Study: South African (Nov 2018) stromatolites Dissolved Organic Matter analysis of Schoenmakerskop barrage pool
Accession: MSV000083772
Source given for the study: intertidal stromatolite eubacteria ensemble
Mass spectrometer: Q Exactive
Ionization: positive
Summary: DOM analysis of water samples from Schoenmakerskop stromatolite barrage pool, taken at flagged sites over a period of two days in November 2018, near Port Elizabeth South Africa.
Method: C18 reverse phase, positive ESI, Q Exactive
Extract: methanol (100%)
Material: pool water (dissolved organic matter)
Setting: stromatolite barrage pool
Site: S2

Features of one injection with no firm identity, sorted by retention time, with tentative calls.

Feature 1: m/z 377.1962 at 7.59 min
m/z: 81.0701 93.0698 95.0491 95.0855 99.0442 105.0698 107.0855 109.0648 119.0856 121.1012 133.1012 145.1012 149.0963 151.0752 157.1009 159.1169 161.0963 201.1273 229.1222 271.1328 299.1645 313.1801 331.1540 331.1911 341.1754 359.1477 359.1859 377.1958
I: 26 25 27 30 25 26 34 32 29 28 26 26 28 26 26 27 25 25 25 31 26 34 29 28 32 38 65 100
annotation: [C6H9+] [C7H9+] [C6H7O+] [C7H11+] [C5H7O2+] [C8H9+] [C8H11+] [C7H9O+] [C9H11+] - [C10H13+] [C11H13+] [C10H13O+] [C9H11O2+] [C12H13+] [C12H15+] [C11H13O+] [C14H17O+] [C15H17O2+] [C17H19O3+] [C19H23O3+ (C2H6O3 lost)] [C20H25O3+ (CH2O2 + H2O lost)] [C19H23O5+ (C2H6O lost)] [C20H27O4+ (CH2O2 lost)] [C21H25O4+ (2 H2O lost)] - [C21H27O5+ (H2O lost)] [precursor]
Result: Likely formula C21H28O6 ([M+H]+, ion C21H29O6+).

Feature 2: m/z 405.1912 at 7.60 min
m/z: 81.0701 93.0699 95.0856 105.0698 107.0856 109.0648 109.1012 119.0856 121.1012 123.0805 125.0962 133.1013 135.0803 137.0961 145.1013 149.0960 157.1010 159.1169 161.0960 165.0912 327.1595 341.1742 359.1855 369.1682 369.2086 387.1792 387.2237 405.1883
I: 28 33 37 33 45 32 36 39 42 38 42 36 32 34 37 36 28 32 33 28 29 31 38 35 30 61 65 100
annotation: [C6H9+] [C7H9+] [C7H11+] [C8H9+] [C8H11+] [C7H9O+] [C8H13+] [C9H11+] - [C8H11O+] [C8H13O+] [C10H13+] [C9H11O+] [C9H13O+] [C11H13+] [C10H13O+] [C12H13+] [C12H15+] [C11H13O+] [C10H13O2+] [C20H23O4+ (C2H6O3 lost)] [C21H25O4+ (CH2O2 + H2O lost)] [C21H27O5+ (CH2O2 lost)] - - [C22H27O6+ (H2O lost)] - [precursor]
Result: The ion is C22H29O7+.

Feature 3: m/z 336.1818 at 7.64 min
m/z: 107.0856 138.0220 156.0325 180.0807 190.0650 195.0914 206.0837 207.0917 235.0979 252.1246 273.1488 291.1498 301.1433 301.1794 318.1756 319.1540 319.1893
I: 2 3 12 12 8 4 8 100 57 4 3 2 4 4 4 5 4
annotation: - - - [C13H10N+] [C14H8N+] - - [C14H11N2+] [C14H11N4+] - - - - - - - -
Result: [M+H]+ of C19H21N5O, probably N-[[4-[2-(2H-tetrazol-5-yl)phenyl]phenyl]methyl]pentanamide, CCCCC(=O)NCc1ccc(-c2ccccc2-c2nn[nH]n2)cc1.
Structure candidates for C19H21N5O [M+H]+, most likely first: 0.72 N-[[4-[2-(2H-tetrazol-5-yl)phenyl]phenyl]methyl]pentanamide, CCCCC(=O)NCc1ccc(-c2ccccc2-c2nn[nH]n2)cc1 | 0.28 other

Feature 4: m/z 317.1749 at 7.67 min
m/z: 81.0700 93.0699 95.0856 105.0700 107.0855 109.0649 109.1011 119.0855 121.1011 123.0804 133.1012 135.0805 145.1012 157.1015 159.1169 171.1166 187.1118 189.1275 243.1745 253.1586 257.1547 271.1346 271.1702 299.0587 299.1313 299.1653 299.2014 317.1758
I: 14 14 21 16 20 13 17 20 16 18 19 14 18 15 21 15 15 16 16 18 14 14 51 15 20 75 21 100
annotation: [C6H9+] [C7H9+] [C7H11+] [C8H9+] [C8H11+] [C7H9O+] [C8H13+] [C9H11+] - [C8H11O+] [C10H13+] [C9H11O+] [C11H13+] [C12H13+] [C12H15+] [C13H15+] [C13H15O+] [C13H17O+] [C17H23O+ (C2H2O3 lost)] [C18H21O+ (CH2O2 + H2O lost)] - - - - - - - [precursor]
Result: The ion is C19H25O4+.

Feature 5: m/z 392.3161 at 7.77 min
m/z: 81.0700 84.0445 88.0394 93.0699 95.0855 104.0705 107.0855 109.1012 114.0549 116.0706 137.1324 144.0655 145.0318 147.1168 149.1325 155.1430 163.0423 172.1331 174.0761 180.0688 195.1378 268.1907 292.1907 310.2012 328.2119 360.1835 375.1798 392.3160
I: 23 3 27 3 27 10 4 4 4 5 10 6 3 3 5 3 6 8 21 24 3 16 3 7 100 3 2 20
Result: The ion is C24H42NO3+. This scan alone may not settle the call. Some main peaks are unassigned, so the spectrum may be mixed.

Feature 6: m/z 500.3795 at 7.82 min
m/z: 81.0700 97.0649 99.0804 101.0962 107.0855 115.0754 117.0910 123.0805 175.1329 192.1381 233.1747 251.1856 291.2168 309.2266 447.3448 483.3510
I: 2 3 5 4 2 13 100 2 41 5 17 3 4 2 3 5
annotation: - - [C6H11O+] [C6H13O+] - [C6H11O2+] [C6H13O2+] - [C9H19O3+] [C12H18NO+] [C12H25O4+] - - - - [C24H51O9+ (NH3 lost)]
Result: [M+NH4]+ of C24H50O9, probably PPG (8), CC(O)COC(C)COC(C)COC(C)COC(C)COC(C)COC(C)COC(C)CO.
Structure candidates for C24H50O9 [M+NH4]+, most likely first: 0.76 PPG (8), CC(O)COC(C)COC(C)COC(C)COC(C)COC(C)COC(C)COC(C)CO | 0.05 OCCCOCCCOCCCOCCCOCCCOCCCOCCCOCCCO | 0.04 CC(O)COC(C)COC(C)COC(C)COCC(C)OCC(C)OCC(C)OCC(C)O | 0.15 other

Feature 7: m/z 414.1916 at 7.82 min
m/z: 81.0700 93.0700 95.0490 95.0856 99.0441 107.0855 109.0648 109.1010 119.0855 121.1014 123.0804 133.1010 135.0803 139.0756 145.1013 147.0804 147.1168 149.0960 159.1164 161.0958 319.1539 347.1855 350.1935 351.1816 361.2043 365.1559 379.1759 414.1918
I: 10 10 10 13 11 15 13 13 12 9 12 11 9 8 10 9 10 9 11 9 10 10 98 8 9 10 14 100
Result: Low-mass fragments fit 159.1164 C12H15+, 149.0960 C10H13O+, 147.1168 C11H15+, 145.1013 C11H13+, 139.0756 C8H11O2+, 135.0803 C9H11O+, 133.1010 C10H13+, 123.0804 C8H11O+, 119.0855 C9H11+, 109.1010 C8H13+, 109.0648 C7H9O+, 107.0855 C8H11+, 99.0441 C5H7O2+, 95.0856 C7H11+, 95.0490 C6H7O+, 93.0700 C7H9+, 81.0700 C6H9+.

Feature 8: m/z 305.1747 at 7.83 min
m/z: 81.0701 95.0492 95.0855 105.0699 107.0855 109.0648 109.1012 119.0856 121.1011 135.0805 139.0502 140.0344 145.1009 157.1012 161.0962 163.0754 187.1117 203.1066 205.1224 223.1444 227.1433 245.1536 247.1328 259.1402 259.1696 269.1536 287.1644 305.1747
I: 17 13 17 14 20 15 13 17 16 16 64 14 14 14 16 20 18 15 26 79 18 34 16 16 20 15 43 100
annotation: [C6H9+] [C6H7O+] [C7H11+] [C8H9+] [C8H11+] [C7H9O+] [C8H13+] [C9H11+] - [C9H11O+] - - [C11H13+] [C12H13+] [C11H13O+] [C10H11O2+] [C13H15O+] [C13H15O2+] [C13H17O2+] - [C16H19O+ (C2H6O3 lost)] [C16H21O2+ (C2H4O2 lost)] [C15H19O3+ (C3H6O lost)] - [C17H23O2+ (CH2O2 lost)] [C18H21O2+ (2 H2O lost)] [C18H23O3+ (H2O lost)] [precursor]
Result: The ion is C18H25O4+.

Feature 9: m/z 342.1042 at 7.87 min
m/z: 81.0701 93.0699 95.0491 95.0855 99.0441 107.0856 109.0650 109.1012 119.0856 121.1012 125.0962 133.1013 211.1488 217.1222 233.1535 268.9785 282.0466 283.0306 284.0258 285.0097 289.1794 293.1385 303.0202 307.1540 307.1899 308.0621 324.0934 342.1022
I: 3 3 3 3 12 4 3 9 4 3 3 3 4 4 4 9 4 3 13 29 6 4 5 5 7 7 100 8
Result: Tentative formulas, best first: C15H21ClN3O2S+ (62% of fragment height). Mass differences fit H2O to 324.0934. Low-mass fragments fit 109.1012 C8H13+, 99.0441 C5H7O2+.

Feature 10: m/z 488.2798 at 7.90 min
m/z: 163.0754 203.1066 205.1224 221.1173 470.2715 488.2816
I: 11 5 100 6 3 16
annotation: [C10H11O2+] [C13H15O2+] [C13H17O2+] [C13H17O3+] - [precursor]
Result: Tentative composition C31H38NO4+.

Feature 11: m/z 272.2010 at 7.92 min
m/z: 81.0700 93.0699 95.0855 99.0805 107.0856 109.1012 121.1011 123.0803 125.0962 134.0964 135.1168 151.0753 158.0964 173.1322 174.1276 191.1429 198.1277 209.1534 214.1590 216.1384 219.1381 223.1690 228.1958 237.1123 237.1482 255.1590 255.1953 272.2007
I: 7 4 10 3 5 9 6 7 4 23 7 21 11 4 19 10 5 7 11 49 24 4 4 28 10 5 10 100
annotation: [C6H9+] [C7H9+] [C7H11+] [C6H11O+] [C8H11+] [C8H13+] - [C8H11O+] [C8H13O+] [C9H12N+] [C10H15+] - [C11H12N+] [C13H17+ (C5H9NO lost)] [C12H16N+ (C6H10O lost)] [C13H19O+ (C5H7N lost)] [C14H16N+ (C4H10O lost)] - [C15H20N+ (C3H6O lost)] [C14H18NO+ (C4H8 lost)] - - - - - - - [precursor]
Result: Tentative composition C18H26NO+.

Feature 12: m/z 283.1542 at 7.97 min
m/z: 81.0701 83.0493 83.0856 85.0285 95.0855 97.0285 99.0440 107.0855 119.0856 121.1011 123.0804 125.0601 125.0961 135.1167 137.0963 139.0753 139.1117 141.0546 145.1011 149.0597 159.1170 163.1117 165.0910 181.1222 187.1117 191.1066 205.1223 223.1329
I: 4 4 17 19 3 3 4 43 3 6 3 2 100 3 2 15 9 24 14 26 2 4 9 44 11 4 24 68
annotation: - [C5H7O+] [C6H11+] [C4H5O2+] - - - [C8H11+] - - - - [C8H13O+] - - [C8H11O2+] [C9H15O+] [C7H9O3+] [C11H13+] [C9H9O2+] - - [C10H13O2+] [C11H17O2+] [C13H15O+ (C2H8O4 lost)] - [C13H17O2+ (C2H6O3 lost)] [C13H19O3+ (C2H4O2 lost)]
Result: Likely formula C15H22O5 ([M+H]+, ion C15H23O5+).

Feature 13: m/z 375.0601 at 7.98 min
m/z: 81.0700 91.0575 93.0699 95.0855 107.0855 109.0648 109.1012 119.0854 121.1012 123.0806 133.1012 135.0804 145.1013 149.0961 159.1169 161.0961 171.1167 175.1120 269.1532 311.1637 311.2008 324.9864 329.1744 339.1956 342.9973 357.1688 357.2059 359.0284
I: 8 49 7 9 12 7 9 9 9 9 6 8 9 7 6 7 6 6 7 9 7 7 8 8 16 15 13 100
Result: Low-mass fragments fit 171.1167 C13H15+, 159.1169 C12H15+, 149.0961 C10H13O+, 145.1013 C11H13+, 135.0804 C9H11O+, 133.1012 C10H13+, 123.0806 C8H11O+, 119.0854 C9H11+, 109.1012 C8H13+, 109.0648 C7H9O+, 107.0855 C8H11+, 95.0855 C7H11+, 93.0699 C7H9+, 81.0700 C6H9+.

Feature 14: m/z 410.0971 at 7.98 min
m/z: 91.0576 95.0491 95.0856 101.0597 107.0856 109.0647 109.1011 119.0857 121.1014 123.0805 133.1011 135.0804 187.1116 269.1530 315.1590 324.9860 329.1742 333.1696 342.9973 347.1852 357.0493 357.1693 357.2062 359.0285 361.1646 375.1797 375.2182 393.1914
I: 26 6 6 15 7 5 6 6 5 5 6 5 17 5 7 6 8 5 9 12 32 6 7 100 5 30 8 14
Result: Low-mass fragments fit 135.0804 C9H11O+, 133.1011 C10H13+, 123.0805 C8H11O+, 119.0857 C9H11+, 109.1011 C8H13+, 109.0647 C7H9O+, 107.0856 C8H11+, 101.0597 C5H9O2+, 95.0856 C7H11+, 95.0491 C6H7O+.

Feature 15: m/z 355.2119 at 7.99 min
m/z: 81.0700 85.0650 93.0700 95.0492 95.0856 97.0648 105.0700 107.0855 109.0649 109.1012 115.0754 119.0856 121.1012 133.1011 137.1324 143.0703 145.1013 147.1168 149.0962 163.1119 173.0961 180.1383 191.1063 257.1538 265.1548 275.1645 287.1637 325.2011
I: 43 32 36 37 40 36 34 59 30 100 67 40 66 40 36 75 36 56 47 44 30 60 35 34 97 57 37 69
annotation: [C6H9+] [C5H9O+] [C7H9+] [C6H7O+] [C7H11+] [C6H9O+] [C8H9+] [C8H11+] [C7H9O+] [C8H13+] [C6H11O2+] [C9H11+] - [C10H13+] [C10H17+] [C7H11O3+] [C11H13+] [C11H15+] [C10H13O+] [C11H15O+] [C12H13O+] - [C12H15O2+] [C17H21O2+ (C2H10O4 lost)] - [C17H23O3+ (C2H8O3 lost)] [C18H23O3+ (CH8O3 lost)] [C18H29O5+ (CH2O lost)]
Result: Likely formula C19H30O6 ([M+H]+, ion C19H31O6+).

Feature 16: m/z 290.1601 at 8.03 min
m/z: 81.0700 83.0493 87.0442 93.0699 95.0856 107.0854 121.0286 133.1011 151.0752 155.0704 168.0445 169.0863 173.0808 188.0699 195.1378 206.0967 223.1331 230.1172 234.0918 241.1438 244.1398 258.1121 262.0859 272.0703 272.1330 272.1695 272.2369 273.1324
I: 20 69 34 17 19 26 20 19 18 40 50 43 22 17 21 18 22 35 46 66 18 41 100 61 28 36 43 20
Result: The ion is C13H24NO6+. This scan alone may not settle the call.

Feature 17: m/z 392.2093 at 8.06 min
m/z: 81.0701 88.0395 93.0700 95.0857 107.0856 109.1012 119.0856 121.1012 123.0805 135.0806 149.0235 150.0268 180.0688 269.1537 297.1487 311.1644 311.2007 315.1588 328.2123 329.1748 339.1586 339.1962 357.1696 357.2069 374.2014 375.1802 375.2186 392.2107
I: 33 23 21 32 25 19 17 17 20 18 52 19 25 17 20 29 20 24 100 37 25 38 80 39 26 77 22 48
annotation: [C6H9+] [C3H6NO2+] [C7H9+] [C7H11+] [C8H11+] [C8H13+] [C9H11+] - [C8H11O+] [C9H11O+] [C8H5O3+] - [C6H14NO3S+] - - - - - [C17H30NO5+ (CH4OS lost)] - - - - - - - - [precursor]
Result: Likely formula C18H33NO6S ([M+H]+, ion C18H34NO6S+). This scan alone may not settle the call.

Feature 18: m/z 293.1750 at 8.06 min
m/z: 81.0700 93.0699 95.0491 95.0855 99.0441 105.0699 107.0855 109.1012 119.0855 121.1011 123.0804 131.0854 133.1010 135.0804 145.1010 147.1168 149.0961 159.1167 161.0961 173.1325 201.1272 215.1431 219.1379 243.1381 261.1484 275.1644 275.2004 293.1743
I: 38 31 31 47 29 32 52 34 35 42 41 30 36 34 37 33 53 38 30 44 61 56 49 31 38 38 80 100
annotation: [C6H9+] [C7H9+] [C6H7O+] [C7H11+] [C5H7O2+] [C8H9+] [C8H11+] [C8H13+] [C9H11+] - [C8H11O+] [C10H11+] [C10H13+] [C9H11O+] [C11H13+] [C11H15+] [C10H13O+] [C12H15+] [C11H13O+] [C13H17+] [C14H17O+ (C3H8O3 lost)] [C15H19O+ (C2H6O3 lost)] [C14H19O2+ (C3H6O2 lost)] [C16H19O2+ (CH6O2 lost)] [C16H21O3+ (CH4O lost)] [C17H23O3+ (H2O lost)] - [precursor]
Result: The ion is C17H25O4+.

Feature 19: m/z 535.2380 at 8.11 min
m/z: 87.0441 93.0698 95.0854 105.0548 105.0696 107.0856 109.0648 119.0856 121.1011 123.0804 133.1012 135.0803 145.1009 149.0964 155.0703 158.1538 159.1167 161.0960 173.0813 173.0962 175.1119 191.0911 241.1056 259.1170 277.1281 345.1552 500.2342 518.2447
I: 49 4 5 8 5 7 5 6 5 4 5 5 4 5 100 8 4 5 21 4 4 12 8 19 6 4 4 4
annotation: [C4H7O2+] - [C7H11+] [C4H9O3+] [C8H9+] [C8H11+] [C7H9O+] [C9H11+] - [C8H11O+] [C10H13+] [C9H11O+] - [C10H13O+] [C8H11O3+] - - [C11H13O+] [C8H13O4+] [C12H13O+] [C12H15O+] [C8H15O5+] - [C12H19O6+] [C12H21O7+] [C16H25O8+] - -
Result: [M+H]+ of C24H38O13, probably CC(O)CC(=O)OC(C)CC(=O)OC(C)CC(=O)OC(C)CC(=O)OC(C)CC(=O)OC(C)CC(=O)O. Class: Carboxylic acids and derivatives.
Structure candidates for C24H38O13 [M+H]+, most likely first: 0.71 CC(O)CC(=O)OC(C)CC(=O)OC(C)CC(=O)OC(C)CC(=O)OC(C)CC(=O)OC(C)CC(=O)O | 0.29 other
